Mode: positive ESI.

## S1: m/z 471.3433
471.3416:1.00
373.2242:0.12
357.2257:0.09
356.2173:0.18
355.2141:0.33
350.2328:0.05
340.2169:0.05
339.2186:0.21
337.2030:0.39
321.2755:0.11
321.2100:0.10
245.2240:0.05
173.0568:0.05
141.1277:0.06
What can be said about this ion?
Tentative composition C28H48NaO4+. This ion alone may not settle the call. Much of the strong signal is not assigned to this ion. Retention 10.1 min.

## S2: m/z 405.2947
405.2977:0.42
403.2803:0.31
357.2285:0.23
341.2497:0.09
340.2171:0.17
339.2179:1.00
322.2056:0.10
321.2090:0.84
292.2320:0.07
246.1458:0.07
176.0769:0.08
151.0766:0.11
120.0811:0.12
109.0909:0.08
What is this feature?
Low-mass fragments fit 151.0766 C9H11O2+, 120.0811 C8H10N+. No formula scored well. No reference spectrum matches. Retention 11.6 min.

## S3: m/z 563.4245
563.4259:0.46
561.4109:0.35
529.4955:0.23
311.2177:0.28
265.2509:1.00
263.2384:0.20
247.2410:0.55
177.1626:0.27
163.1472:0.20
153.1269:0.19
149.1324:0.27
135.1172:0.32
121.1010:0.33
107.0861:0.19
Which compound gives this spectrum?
Low-mass fragments fit 149.1324 C11H17+, 135.1172 C10H15+, 121.1010 C9H13+, 107.0861 C8H11+. Candidate ion formulas, none certain: C29H59N2O8+ (87% of fragment height). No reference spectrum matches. Retention 11.6 min.

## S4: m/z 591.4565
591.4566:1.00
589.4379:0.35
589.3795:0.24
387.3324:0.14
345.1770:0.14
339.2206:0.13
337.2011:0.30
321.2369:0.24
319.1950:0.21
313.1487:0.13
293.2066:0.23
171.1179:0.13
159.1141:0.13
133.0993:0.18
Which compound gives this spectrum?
Low-mass fragments fit 171.1179 C13H15+. No formula scored well. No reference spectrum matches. Retention 11.1 min.

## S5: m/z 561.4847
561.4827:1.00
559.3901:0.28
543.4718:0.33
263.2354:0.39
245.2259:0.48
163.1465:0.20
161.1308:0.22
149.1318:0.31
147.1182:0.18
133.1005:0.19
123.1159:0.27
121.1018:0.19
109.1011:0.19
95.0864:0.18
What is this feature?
Low-mass fragments fit 121.1018 C9H13+, 109.1011 C8H13+, 95.0864 C7H11+. Candidate ion formulas, none certain: C34H66NaO4+ (86% of fragment height). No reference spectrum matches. Retention 10.9 min.

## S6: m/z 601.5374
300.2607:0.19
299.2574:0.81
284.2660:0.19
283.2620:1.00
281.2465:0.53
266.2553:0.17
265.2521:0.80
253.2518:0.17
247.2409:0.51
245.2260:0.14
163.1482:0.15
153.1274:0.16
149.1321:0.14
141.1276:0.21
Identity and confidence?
Tentative composition C36H73O6+. Likely class: Fatty Acyls. Confidence 0.65. Retention 10.2 min.
Annotated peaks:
  299.2574 = C18H35O3+
  283.2620 = C18H35O2+
  281.2465 = C18H33O2+
  265.2521 = C18H33O+
  253.2518 = C17H33O+
  247.2409 = C18H31+
  245.2260 = C18H29+
  163.1482 = C12H19+
  153.1274 = C10H17O+
  149.1321 = C11H17+
  141.1276 = C9H17O+

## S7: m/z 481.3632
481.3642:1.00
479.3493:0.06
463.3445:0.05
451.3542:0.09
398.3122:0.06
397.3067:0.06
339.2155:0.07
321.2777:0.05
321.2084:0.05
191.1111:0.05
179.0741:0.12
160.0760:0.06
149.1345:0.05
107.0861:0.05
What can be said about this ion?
Mass differences fit CH2O to 451.3542. Low-mass fragments fit 107.0861 C8H11+. Candidate ion formulas, none certain: C27H49N2O5+ (77% of fragment height). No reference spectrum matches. Retention 10.3 min.

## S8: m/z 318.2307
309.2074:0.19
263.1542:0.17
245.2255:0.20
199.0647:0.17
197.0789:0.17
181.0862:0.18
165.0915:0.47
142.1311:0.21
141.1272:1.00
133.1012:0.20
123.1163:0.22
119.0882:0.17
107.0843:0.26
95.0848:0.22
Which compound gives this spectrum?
No formula scored well. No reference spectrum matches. Retention 10.0 min.

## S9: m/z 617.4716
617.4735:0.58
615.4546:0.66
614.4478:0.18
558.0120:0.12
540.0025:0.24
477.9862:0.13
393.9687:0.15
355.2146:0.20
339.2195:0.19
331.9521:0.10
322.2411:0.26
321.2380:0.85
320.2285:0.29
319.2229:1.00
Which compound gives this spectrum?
Tentative composition C36H66NaO6+. A better scan would help confirm this. Retention 11.7 min.

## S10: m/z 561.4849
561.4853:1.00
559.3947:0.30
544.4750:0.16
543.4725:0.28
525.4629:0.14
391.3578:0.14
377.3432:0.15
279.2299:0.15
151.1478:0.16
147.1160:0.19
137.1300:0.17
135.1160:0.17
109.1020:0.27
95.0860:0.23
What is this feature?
Tentative composition C36H65O4+. Likely class: Fatty Acyls. Confidence 0.55. Retention 11.0 min.
Annotated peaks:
  561.4853 = precursor
  525.4629 = C36H61O2+ (2 H2O lost)
  391.3578 = C26H47O2+ (C10H18O2 lost)
  377.3432 = C25H45O2+ (C11H20O2 lost)
  279.2299 = C18H31O2+
  151.1478 = C11H19+
  147.1160 = C11H15+
  135.1160 = C10H15+
  109.1020 = C8H13+
  95.0860 = C7H11+

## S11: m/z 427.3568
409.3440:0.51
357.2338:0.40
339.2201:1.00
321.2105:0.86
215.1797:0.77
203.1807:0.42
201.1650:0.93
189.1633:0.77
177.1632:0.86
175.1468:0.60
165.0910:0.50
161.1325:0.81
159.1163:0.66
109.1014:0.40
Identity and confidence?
Ion formula C29H47O2+; adduct and structure open. Confidence 0.97. Retention 10.6 min.
Annotated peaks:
  409.3440 = C29H45O+ (H2O lost)
  215.1797 = C16H23+
  203.1807 = C15H23+
  201.1650 = C15H21+
  189.1633 = C14H21+
  177.1632 = C13H21+
  165.0910 = C10H13O2+
  161.1325 = C12H17+
  159.1163 = C12H15+
  109.1014 = C8H13+

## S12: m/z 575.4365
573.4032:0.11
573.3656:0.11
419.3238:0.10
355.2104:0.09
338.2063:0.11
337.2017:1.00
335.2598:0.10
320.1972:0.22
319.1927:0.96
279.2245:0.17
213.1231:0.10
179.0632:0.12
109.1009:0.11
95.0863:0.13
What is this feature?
Low-mass fragments fit 109.1009 C8H13+, 95.0863 C7H11+. No formula scored well. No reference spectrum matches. Retention 11.3 min.

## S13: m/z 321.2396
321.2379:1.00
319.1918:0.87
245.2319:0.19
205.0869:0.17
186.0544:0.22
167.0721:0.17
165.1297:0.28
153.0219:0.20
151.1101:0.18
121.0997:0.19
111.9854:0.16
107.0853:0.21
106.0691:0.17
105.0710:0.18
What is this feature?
Low-mass fragments fit 107.0853 C8H11+, 105.0710 C8H9+. No formula scored well. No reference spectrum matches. Retention 11.1 min.

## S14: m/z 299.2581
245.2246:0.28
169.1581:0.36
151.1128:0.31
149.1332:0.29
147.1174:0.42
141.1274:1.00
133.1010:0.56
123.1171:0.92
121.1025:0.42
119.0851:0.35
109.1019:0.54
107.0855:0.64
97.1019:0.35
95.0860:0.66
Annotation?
Tentative composition C18H35O3+. Confidence 0.90. Retention 10.4 min.
Annotated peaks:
  245.2246 = C18H29+ (3 H2O lost)
  169.1581 = C11H21O+ (C7H14O2 lost)
  151.1128 = C10H15O+ (C8H20O2 lost)
  149.1332 = C11H17+ (C7H18O3 lost)
  147.1174 = C11H15+ (C7H20O3 lost)
  141.1274 = C9H17O+ (C9H18O2 lost)
  133.1010 = C10H13+ (C8H22O3 lost)
  123.1171 = C9H15+ (C9H20O3 lost)
  121.1025 = C9H13+ (C9H22O3 lost)
  119.0851 = C9H11+ (C9H24O3 lost)
  109.1019 = C8H13+ (C10H22O3 lost)
  107.0855 = C8H11+ (C10H24O3 lost)
  97.1019 = C7H13+
  95.0860 = C7H11+

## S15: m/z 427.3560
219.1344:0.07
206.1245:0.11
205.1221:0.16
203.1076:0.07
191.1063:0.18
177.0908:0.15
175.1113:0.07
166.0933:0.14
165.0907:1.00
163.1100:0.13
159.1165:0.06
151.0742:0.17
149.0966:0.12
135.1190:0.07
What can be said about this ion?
Ion C29H47O2+, likely [M+H]+ of C29H46O2; structure open. Likely class: Prenol lipids. Confidence 0.81. Retention 11.0 min.
Annotated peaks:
  205.1221 = C13H17O2+
  203.1076 = C13H15O2+
  191.1063 = C12H15O2+
  177.0908 = C11H13O2+
  175.1113 = C12H15O+
  165.0907 = C10H13O2+
  159.1165 = C12H15+
  151.0742 = C9H11O2+
  149.0966 = C10H13O+

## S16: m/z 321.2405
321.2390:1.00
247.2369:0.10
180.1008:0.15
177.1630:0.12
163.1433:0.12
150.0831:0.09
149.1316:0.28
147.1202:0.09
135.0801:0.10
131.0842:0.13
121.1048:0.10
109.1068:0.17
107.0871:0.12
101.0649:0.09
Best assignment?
No formula scored well. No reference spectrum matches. Retention 10.5 min.

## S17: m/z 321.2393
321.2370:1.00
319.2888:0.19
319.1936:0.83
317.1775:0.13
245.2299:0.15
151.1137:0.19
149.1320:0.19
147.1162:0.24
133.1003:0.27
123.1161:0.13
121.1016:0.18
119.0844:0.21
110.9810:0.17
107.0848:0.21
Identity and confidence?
Low-mass fragments fit 121.1016 C9H13+. No formula scored well. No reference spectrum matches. Retention 11.0 min.

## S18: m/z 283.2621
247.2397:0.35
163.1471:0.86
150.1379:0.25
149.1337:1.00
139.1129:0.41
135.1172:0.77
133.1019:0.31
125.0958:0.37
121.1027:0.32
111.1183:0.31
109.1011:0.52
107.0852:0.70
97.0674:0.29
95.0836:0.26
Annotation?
Ion formula C18H35O2+; adduct and structure open. A better scan would help confirm this. Retention 11.4 min.

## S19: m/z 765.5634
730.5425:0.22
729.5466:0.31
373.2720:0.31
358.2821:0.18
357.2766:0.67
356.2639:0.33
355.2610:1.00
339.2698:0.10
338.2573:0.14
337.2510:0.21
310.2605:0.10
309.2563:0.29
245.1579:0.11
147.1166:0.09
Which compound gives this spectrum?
Tentative composition C48H77O7+. Confidence 0.51. Retention 11.3 min.
Chance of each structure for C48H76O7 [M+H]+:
  CC(CCC(=O)OC1CCC2(C)C(CCC3C2CC(O)C2(C)C(C(C)CCC(=O)O)CCC32)C1)C1CCC2C3CCC4CC(O)CCC4(C)C3CC(=O)C12C: 24%
  something else: 76%
Annotated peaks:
  729.5466 = C48H73O5+ (2 H2O lost)
  373.2720 = C24H37O3+
  357.2766 = C24H37O2+
  355.2610 = C24H35O2+
  339.2698 = C24H35O+
  337.2510 = C24H33O+
  309.2563 = C23H33+
  147.1166 = C11H15+

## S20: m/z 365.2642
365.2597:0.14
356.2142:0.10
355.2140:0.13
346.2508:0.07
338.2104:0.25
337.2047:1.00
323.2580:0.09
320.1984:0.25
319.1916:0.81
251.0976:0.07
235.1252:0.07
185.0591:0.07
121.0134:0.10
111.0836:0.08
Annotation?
Tentative composition C20H38NaO4+. This ion alone may not settle the call. Much of the strong signal is not assigned to this ion. Retention 10.9 min.

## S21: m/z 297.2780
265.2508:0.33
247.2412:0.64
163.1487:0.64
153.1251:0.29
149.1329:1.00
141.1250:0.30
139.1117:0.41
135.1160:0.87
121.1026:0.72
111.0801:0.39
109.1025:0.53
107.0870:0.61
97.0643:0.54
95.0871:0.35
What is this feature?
Likely the lipid FA 18:1 methyl ester (C19H36O2, [M+H]+). Confidence 0.89. Retention 11.0 min.
Annotated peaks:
  265.2508 = C18H33O+ (CH4O lost)
  247.2412 = C18H31+ (CH6O2 lost)
  163.1487 = C12H19+ (C7H18O2 lost)
  149.1329 = C11H17+ (C8H20O2 lost)
  139.1117 = C9H15O+ (C10H22O lost)
  135.1160 = C10H15+ (C9H22O2 lost)
  111.0801 = C7H11O+ (C12H26O lost)
  109.1025 = C8H13+ (C11H24O2 lost)
  97.0643 = C6H9O+

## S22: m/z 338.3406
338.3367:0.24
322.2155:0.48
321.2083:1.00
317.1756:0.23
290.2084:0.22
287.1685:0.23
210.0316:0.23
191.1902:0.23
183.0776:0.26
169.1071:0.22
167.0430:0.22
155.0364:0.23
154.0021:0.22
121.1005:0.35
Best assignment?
Tentative composition C22H44NO+. A better scan would help confirm this. Much of the strong signal is not assigned to this ion. Retention 10.5 min.

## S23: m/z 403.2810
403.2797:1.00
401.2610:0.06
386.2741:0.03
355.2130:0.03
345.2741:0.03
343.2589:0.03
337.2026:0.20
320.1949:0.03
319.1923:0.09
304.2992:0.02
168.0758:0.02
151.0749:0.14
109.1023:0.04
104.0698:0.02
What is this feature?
Low-mass fragments fit 109.1023 C8H13+, 104.0698 C4H10NO2+. No formula scored well. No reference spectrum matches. Retention 10.9 min.

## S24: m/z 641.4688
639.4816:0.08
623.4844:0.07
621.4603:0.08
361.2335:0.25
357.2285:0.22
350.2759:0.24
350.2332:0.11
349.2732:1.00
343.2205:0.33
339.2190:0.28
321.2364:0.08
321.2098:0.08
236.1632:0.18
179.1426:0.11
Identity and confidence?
Tentative composition C38H66NaO6+. Retention 10.0 min.
Annotated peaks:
  361.2335 = C20H34NaO4+
  357.2285 = C19H33O6+
  339.2190 = C19H31O5+
  179.1426 = C12H19O+

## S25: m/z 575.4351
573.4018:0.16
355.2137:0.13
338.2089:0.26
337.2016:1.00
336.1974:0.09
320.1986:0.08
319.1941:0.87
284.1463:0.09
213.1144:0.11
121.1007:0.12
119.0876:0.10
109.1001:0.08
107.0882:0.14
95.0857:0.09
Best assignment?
Low-mass fragments fit 95.0857 C7H11+. No formula scored well. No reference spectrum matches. Retention 11.3 min.

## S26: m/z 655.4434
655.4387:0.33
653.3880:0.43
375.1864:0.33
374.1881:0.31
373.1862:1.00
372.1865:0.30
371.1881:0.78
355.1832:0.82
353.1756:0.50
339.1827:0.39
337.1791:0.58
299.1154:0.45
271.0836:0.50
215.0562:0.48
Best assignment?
Candidate ion formulas, none certain: C35H64N2O7P+ (90% of fragment height). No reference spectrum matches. Retention 10.2 min.

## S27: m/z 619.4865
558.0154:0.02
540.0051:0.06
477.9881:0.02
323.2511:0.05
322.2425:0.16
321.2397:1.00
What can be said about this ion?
Tentative composition C36H68NaO6+. Confidence 0.82. Retention 10.4 min.
Annotated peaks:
  321.2397 = C18H34NaO3+

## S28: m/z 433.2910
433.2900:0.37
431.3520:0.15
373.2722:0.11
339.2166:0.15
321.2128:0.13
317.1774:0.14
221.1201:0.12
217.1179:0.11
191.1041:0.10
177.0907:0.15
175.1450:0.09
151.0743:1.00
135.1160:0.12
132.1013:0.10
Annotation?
Mass differences fit C2H4O2 to 373.2722. No formula scored well. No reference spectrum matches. Retention 10.5 min.

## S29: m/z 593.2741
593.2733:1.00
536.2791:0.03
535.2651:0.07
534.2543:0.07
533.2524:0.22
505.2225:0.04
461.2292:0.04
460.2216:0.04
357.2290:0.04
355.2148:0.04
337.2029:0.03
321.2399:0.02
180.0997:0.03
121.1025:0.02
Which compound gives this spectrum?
Mass differences fit C2H4O2 to 533.2524. Low-mass fragments fit 121.1025 C9H13+. No formula scored well. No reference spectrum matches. Retention 10.7 min.

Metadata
Source: Homo sapiens
Mass spectrometer: maXis
Method: aqueous extract, maXis
Material: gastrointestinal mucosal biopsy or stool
Study: Human dataset
